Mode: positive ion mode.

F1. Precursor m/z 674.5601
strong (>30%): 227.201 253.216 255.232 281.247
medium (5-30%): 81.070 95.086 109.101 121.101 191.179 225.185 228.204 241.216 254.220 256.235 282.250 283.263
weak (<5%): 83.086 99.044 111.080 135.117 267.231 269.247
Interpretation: By mass alone: 109.101 C8H13+, 95.086 C7H11+, 81.070 C6H9+. Retention time: 566 s.

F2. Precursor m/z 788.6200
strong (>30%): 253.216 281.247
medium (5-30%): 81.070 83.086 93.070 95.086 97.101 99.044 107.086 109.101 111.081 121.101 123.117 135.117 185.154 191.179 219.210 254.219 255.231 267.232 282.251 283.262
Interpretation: By mass alone: 111.081 C7H11O+, 109.101 C8H13+, 107.086 C8H11+, 97.101 C7H13+, 95.086 C7H11+, 93.070 C7H9+, 83.086 C6H11+, 81.070 C6H9+. Retention time: 567 s.

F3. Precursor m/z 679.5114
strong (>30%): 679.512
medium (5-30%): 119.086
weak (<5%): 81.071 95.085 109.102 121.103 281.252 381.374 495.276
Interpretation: By mass alone: 119.086 C9H11+, 95.085 C7H11+, 81.071 C6H9+. Retention time: 564 s.

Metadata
Organisms in the study include: Homo sapiens, Propionibacterium acnes
Instrument: Q Exactive
Preparation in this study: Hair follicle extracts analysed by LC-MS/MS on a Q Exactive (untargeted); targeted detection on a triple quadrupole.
Study: hair follicles propimycin detection
MassIVE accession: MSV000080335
